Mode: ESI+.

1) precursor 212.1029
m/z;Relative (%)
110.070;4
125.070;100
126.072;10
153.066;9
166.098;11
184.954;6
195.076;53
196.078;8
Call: Likely formula C9H13N3O3 ([M+H]+, ion C9H14N3O3+). A better scan would help confirm this. Retention time: 1.9 min.
Peak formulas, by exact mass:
- m/z 110.070 C5H8N3+ (C4H6O3 lost)
- m/z 125.070 C6H9N2O+ (C3H5NO2 lost)
- m/z 153.066 C7H9N2O2+ (C2H5NO lost)
- m/z 195.076 C9H11N2O3+ (NH3 lost)

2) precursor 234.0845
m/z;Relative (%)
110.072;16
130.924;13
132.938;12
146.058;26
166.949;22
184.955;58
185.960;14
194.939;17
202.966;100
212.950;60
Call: Reads as inorganic or metal-containing ion. Retention time: 1.9 min.

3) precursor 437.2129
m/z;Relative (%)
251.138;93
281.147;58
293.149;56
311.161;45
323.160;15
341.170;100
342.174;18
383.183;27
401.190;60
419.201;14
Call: Losses from the precursor: H2O to 419.201, 2 H2O to 401.190. Formula: undetermined. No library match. Retention time: 2.0 min.

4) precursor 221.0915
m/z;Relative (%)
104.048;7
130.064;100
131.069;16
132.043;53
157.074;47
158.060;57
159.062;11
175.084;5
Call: [M+H]+ of C11H12N2O3; best candidate, uncertain: Oxindolylalanine, NC(CC1C(=O)Nc2ccccc21)C(=O)O. A better scan would help confirm this. Retention time: 2.0 min.
Peak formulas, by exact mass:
- m/z 104.048 C7H6N+ (C4H7NO3 lost)
- m/z 130.064 C9H8N+ (C2H5NO3 lost)
- m/z 132.043 C8H6NO+ (C3H7NO2 lost)
- m/z 157.074 C10H9N2+ (CH2O2 + H2O lost)
- m/z 158.060 C10H8NO+ (CH5NO2 lost)
Candidates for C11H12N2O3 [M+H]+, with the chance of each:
- Oxindolylalanine, NC(CC1C(=O)Nc2ccccc21)C(=O)O: 0.51
- 2-amino-3-(3-hydroxyindol-3-yl)propanoic acid, NC(CC1(O)C=Nc2ccccc21)C(=O)O: 0.03
- none of these: 0.46

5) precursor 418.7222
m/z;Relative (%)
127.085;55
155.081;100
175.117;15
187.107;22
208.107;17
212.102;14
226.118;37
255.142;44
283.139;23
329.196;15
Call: Fragments with one fitting formula: 155.081 C7H11N2O2+. Formula: undetermined. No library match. Retention time: 2.0 min.

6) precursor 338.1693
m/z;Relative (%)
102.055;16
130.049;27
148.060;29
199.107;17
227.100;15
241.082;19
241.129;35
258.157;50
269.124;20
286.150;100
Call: Fragments with one fitting formula: 148.060 C5H10NO4+, 130.049 C5H8NO3+, 102.055 C4H8NO2+. Formula: undetermined. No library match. Retention time: 2.1 min.

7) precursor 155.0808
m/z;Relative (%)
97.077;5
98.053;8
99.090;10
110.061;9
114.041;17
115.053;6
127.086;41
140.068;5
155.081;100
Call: [M+H]+ of C7H10N2O2; probably Cyclo-prolylglycine, O=C1NCC(=O)N2CCCC12 or a near isomer. A better scan would help confirm this. Retention time: 2.1 min.
Peak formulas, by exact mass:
- m/z 99.090 C5H11N2+ (C2O2 lost)
- m/z 127.086 C6H11N2O+ (CO lost)
- m/z 155.081 precursor
Candidates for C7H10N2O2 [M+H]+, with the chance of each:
- Cyclo-prolylglycine, O=C1NCC(=O)N2CCCC12: 0.77
- 1-prop-2-enylpiperazine-2,5-dione, C=CCN1CC(=O)NCC1=O: 0.03
- none of these: 0.20

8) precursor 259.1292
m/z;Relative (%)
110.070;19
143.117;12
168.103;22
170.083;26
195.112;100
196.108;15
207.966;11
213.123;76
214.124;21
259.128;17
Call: Tentative composition C11H19N2O5+. Retention time: 2.1 min.
Peak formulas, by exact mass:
- m/z 143.117 C7H15N2O+ (C4H4O4 lost)
- m/z 170.083 C11H10N2+•
- m/z 195.112 C10H15N2O2+ (CH2O2 + H2O lost)
- m/z 213.123 C10H17N2O3+ (CH2O2 lost)
- m/z 259.128 precursor

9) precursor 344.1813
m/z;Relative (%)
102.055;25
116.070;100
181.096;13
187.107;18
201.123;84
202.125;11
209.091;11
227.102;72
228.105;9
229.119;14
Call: Likely formula C15H25N3O6 ([M+H]+, ion C15H26N3O6+). Retention time: 2.1 min.
Peak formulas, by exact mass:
- m/z 102.055 C4H8NO2+
- m/z 116.070 C5H10NO2+
- m/z 181.096 C9H13N2O2+ (C6H13NO4 lost)
- m/z 187.107 C8H15N2O3+ (C7H11NO3 lost)
- m/z 201.123 C9H17N2O3+ (C6H9NO3 lost)
- m/z 209.091 C10H13N2O3+ (C5H13NO3 lost)
- m/z 227.102 C10H15N2O4+ (C5H11NO2 lost)

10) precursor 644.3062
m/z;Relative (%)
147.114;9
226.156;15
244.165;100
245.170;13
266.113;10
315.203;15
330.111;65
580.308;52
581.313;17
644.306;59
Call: Tentative composition C27H46N7O9S+. Retention time: 2.2 min.
Peak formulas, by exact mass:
- m/z 244.165 C11H22N3O3+
- m/z 644.306 precursor

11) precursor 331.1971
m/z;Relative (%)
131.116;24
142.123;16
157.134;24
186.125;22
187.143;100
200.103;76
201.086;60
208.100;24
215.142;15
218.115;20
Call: Likely formula C14H26N4O5 ([M+H]+, ion C14H27N4O5+). Retention time: 2.2 min.
Peak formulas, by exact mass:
- m/z 131.116 C6H15N2O+
- m/z 157.134 C8H17N2O+ (C6H10N2O4 lost)
- m/z 187.143 C9H19N2O2+ (C5H8N2O3 lost)
- m/z 201.086 C8H13N2O4+ (C6H14N2O lost)

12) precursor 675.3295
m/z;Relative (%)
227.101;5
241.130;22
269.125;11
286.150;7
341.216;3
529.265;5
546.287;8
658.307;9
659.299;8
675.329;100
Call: Likely formula C27H46N8O12 ([M+H]+, ion C27H47N8O12+). Retention time: 2.2 min.
Peak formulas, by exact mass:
- m/z 227.101 C10H15N2O4+
- m/z 241.130 C12H19NO4+•
- m/z 269.125 C12H13N8+
- m/z 286.150 C11H20N5O4+
- m/z 546.287 C22H40N7O9+ (C5H7NO3 lost)
- m/z 659.299 C26H43N8O12+ (CH4 lost)
- m/z 675.329 precursor
Candidates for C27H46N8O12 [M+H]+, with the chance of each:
- CC(C)CC(NC(=O)C(CCC(=O)O)NC(=O)C(N)CCCN=C(N)N)C(=O)NC(CCC(=O)O)C(=O)NC(CCC(=O)O)C(=O)O: 0.16
- CCC(C)C(NC(=O)C(CCC(=O)O)NC(=O)C(N)CCCNC(=N)N)C(=O)NC(CCC(=O)O)C(=O)NC(CCC(=O)O)C(=O)O (in silico): 0.05
- none of these: 0.79

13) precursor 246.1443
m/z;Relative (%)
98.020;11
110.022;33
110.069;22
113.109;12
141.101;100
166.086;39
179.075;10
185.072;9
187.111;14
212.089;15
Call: Likely formula C10H19N3O4 ([M+H]+, ion C10H20N3O4+). Class: Carboxylic acids and derivatives. Retention time: 2.2 min.
Peak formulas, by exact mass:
- m/z 141.101 C7H13N2O+ (C3H7NO3 lost)
- m/z 166.086 C9H12NO2+ (CH8N2O2 lost)
Candidates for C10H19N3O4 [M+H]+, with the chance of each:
- Asn-Leu, CC(C)CC(NC(=O)C(N)CC(N)=O)C(=O)O: 0.10
- CC(=O)NC(CCCCNCC(N)=O)C(=O)O (in silico): 0.03
- none of these: 0.87

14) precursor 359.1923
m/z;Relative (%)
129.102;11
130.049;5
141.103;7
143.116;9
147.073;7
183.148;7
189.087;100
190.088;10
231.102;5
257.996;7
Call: Fragments with one fitting formula: 130.049 C5H8NO3+, 129.102 C6H13N2O+. Formula: undetermined. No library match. Retention time: 2.3 min.

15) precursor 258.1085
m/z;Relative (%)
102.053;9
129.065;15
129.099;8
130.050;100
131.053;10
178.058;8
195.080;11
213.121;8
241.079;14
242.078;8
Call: Tentative composition C10H16N3O5+. Retention time: 2.3 min.

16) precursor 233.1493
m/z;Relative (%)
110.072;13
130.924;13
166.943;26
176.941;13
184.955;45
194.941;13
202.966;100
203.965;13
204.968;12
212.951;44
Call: Reads as inorganic or metal-containing ion. Retention time: 2.4 min.

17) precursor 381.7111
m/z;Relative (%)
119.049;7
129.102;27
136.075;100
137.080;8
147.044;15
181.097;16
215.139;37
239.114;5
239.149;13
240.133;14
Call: Fragments with one fitting formula: 136.075 C8H10NO+, 129.102 C6H13N2O+. Possible markers: 136.075 (tyrosine immonium). Formula: undetermined. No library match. Retention time: 2.4 min.

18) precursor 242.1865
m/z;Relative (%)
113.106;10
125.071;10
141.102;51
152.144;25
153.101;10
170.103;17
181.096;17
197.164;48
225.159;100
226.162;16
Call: Losses from the precursor: NH3 to 225.159, CH3NO to 197.164. Formula candidates: C12H24N3O2+ (46% of fragment height). The first would be C12H23N3O2 as [M+H]+. If C12H24N3O2+: main product ions: 225.159 C12H21N2O2+, 197.164 C11H21N2O+, 153.101 C8H13N2O+, 152.144 C10H18N+, 141.102 C7H13N2O+, 125.071 C6H9N2O+, 113.106 C6H13N2+. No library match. Retention time: 2.4 min.

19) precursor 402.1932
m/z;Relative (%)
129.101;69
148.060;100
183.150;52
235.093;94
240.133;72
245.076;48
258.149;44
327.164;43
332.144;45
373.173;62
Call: Formula: undetermined. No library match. Retention time: 2.4 min.

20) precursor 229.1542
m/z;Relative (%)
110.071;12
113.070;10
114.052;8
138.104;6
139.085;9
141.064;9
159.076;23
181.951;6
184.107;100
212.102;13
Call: Tentative composition C11H21N2O3+. May be an in-source fragment. Some main peaks are unassigned, so the spectrum may be mixed. Retention time: 2.5 min.

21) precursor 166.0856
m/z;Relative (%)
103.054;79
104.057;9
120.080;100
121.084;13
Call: [M+H]+ of C9H11NO2; probably Phenylalanine, NC(Cc1ccccc1)C(=O)O or a near isomer. Retention time: 2.5 min.
Peak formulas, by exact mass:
- m/z 103.054 C8H7+ (CH5NO2 lost)
- m/z 120.080 C8H10N+ (CH2O2 lost)
Candidates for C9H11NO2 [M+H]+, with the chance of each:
- Phenylalanine, NC(Cc1ccccc1)C(=O)O: 0.46
- none of these: 0.54

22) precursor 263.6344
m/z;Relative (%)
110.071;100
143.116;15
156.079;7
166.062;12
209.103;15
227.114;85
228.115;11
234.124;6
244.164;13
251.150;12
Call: Formula: undetermined. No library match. Retention time: 2.5 min.

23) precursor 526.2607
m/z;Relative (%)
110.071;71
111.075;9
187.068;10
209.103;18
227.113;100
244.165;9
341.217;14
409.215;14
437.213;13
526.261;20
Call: Tentatively CC(C)CC(NC(=O)CNC(=O)C(N)CCC(=O)O)C(=O)NC(Cc1cnc[nH]1)C(=O)NC(C)C(=O)O or a related isomer (C22H35N7O8, [M+H]+). Class: Polypeptides. Retention time: 2.5 min.
Peak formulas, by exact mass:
- m/z 110.071 C5H8N3+
- m/z 209.103 C9H13N4O2+
- m/z 227.113 C9H15N4O3+
- m/z 244.165 C11H22N3O3+
- m/z 341.217 C16H29N4O4+ (C6H7N3O4 lost)
- m/z 437.213 C19H29N6O6+ (C3H7NO2 lost)
- m/z 526.261 precursor
Candidates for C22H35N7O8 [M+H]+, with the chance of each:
- CC(C)CC(NC(=O)CNC(=O)C(N)CCC(=O)O)C(=O)NC(Cc1cnc[nH]1)C(=O)NC(C)C(=O)O: 0.24
- CCC(C)C(NC(=O)CNC(=O)C(N)CCC(=O)O)C(=O)NC(Cc1cnc[nH]1)C(=O)NC(C)C(=O)O (in silico): 0.03
- none of these: 0.73

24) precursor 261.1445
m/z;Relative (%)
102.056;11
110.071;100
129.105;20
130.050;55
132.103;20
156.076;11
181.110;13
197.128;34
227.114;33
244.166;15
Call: Tentative composition C11H21N2O5+. The call may need more than this one scan. Retention time: 2.7 min.

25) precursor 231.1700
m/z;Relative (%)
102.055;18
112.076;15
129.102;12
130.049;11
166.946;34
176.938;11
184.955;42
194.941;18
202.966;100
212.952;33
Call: Reads as inorganic or metal-containing ion. Retention time: 2.8 min.

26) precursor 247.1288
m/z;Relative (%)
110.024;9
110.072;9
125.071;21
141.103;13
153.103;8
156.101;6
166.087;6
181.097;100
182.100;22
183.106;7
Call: Tentative composition C10H19N2O5+. A better scan would help confirm this. Retention time: 2.8 min.
Peak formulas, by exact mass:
- m/z 110.024 C5H4NO2+ (C5H15NO3 lost)
- m/z 125.071 C6H9N2O+ (C4H10O4 lost)
- m/z 156.101 C8H14NO2+ (C2H5NO3 lost)
- m/z 181.097 C9H13N2O2+ (CH6O3 lost)

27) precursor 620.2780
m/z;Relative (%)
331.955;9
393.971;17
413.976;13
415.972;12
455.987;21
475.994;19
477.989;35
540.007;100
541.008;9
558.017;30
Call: Tentative composition C25H42N5O13+. A better scan would help confirm this. Some main peaks are unassigned, so the spectrum may be mixed. Retention time: 2.9 min.

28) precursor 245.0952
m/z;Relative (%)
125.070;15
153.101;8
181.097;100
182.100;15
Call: Tentatively Cyclo(L-Pro-OMet), C[S+]([O-])CCC1NC(=O)C2CCCN2C1=O or a related isomer (C10H16N2O3S, [M+H]+). Retention time: 2.9 min.
Peak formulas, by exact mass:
- m/z 125.070 C6H9N2O+ (C4H8O2S lost)
- m/z 153.101 C8H13N2O+ (C2H4O2S lost)
- m/z 181.097 C9H13N2O2+ (CH4OS lost)
Candidates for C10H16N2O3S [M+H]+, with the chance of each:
- Cyclo(L-Pro-OMet), C[S+]([O-])CCC1NC(=O)C2CCCN2C1=O: 0.63
- none of these: 0.37

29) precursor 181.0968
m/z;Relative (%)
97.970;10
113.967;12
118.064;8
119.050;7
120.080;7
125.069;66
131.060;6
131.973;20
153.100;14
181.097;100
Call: Tentative composition C9H13N2O2+. Retention time: 2.9 min.
Peak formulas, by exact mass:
- m/z 118.064 C8H8N+ (CH5NO2 lost)
- m/z 120.080 C8H10N+ (CH3NO2 lost)
- m/z 125.069 C6H9N2O+ (C3H4O lost)
- m/z 131.060 C8H7N2+ (CH6O2 lost)
- m/z 181.097 precursor

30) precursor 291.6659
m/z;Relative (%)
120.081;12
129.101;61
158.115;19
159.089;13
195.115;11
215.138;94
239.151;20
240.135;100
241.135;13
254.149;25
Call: Formula: undetermined. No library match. Retention time: 2.9 min.

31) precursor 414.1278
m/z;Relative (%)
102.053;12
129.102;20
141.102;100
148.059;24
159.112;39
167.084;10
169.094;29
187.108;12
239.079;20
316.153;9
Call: Likely formula C13H24N3O10P ([M+H]+, ion C13H25N3O10P+). Retention time: 2.9 min.
Peak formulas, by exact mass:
- m/z 129.102 C6H13N2O+
- m/z 141.102 C7H13N2O+
- m/z 148.059 C5H10NO4+
- m/z 159.112 C7H15N2O2+
- m/z 187.108 C8H15N2O3+
- m/z 239.079 C7H16N2O5P+ (C6H9NO5 lost)
Candidates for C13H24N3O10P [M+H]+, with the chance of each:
- CC(C)C(NC(=O)C(N)COP(=O)(O)O)C(=O)NC(CCC(=O)O)C(=O)O (in silico): 0.19
- none of these: 0.81

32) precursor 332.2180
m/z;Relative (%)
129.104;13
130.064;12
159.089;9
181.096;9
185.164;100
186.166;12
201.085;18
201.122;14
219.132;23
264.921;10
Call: Tentative composition C15H30N3O5+. Retention time: 3.0 min.
Peak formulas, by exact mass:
- m/z 130.064 C9H8N+
- m/z 181.096 C9H13N2O2+ (C6H17NO3 lost)
- m/z 185.164 C10H21N2O+ (C5H9NO4 lost)
- m/z 201.085 C8H13N2O4+ (C7H17NO lost)
- m/z 201.122 C9H17N2O3+ (C6H13NO2 lost)
- m/z 219.132 C9H19N2O4+ (C6H11NO lost)

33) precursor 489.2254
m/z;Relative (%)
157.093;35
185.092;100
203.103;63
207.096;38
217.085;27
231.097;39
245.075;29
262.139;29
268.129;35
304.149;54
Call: Formula: undetermined. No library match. Retention time: 3.0 min.

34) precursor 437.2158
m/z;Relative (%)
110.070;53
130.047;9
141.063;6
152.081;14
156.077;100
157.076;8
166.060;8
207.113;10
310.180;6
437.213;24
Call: Fragments with one fitting formula: 166.060 C7H8N3O2+, 157.076 C10H9N2+, 152.081 C7H10N3O+. Formula: undetermined. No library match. Retention time: 3.2 min.

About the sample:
Instrument: maXis
Time: day 7
Medium: BHI broth, anaerobic
Extract: methanol-water (4:1)
Run type: medium control
Title: C.acnes and S.aureus BHI coculture
Repository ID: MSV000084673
